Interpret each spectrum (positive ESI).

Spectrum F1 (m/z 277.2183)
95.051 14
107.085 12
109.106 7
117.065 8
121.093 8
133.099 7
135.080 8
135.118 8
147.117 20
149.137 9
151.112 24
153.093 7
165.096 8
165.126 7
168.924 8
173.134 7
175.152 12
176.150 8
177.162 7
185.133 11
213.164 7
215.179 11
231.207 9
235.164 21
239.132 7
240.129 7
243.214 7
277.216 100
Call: Best ion formula, uncertain: C18H29O2+. Observed at 6.2 min.
Annotated peaks: 277.216 C18H29O2+ precursor; 231.207 C17H27+ (loss of CH2O2); 215.179 C16H23+ (loss of C2H6O2); 213.164 C16H21+ (loss of C2H8O2); 177.162 C13H21+ (loss of C5H8O2); 173.134 C13H17+ (loss of C5H12O2); 165.126 C11H17O+ (loss of C7H12O); 151.112 C10H15O+ (loss of C8H14O); 147.117 C11H15+ (loss of C7H14O2); 135.118 C10H15+ (loss of C8H14O2); 135.080 C9H11O+ (loss of C9H18O); 133.099 C10H13+ (loss of C8H16O2); 107.085 C8H11+ (loss of C10H18O2); 95.051 C6H7O+ (loss of C12H22O)

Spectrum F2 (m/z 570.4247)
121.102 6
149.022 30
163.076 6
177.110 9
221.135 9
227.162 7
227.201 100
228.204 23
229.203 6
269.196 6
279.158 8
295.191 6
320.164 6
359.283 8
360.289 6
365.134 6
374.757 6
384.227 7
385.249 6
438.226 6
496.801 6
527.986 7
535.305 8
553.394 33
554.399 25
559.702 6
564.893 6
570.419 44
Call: [M+NH4]+ of C28H56O10; a weak lead is CCCCCCCCCCCC(=O)OCCOCCOCCOCCOCCOCCOCCOCCO or something close to it. This scan alone may not settle the call. Observed at 6.3 min.
Ranked candidates for C28H56O10 [M+NH4]+: 0.61 CCCCCCCCCCCC(=O)OCCOCCOCCOCCOCCOCCOCCOCCO; 0.39 none of these
Annotated peaks: 570.419 C28H60NO10+ precursor; 553.394 C28H57O10+ (loss of NH3); 279.158 C16H23O4+; 227.201 C14H27O2+; 227.162 C13H23O3+; 221.135 C10H21O5+; 177.110 C8H17O4+; 163.076 C10H11O2+; 149.022 C8H5O3+

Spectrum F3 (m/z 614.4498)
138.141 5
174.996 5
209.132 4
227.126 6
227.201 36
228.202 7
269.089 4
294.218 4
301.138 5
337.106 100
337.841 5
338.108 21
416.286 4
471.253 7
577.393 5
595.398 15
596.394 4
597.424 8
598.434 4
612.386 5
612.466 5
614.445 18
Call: Best ion formula, uncertain: C30H64NO11+. Observed at 6.3 min.

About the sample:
Sample origin: Homo sapiens
Instrument: maXis
Sample: material: skin swab
Study: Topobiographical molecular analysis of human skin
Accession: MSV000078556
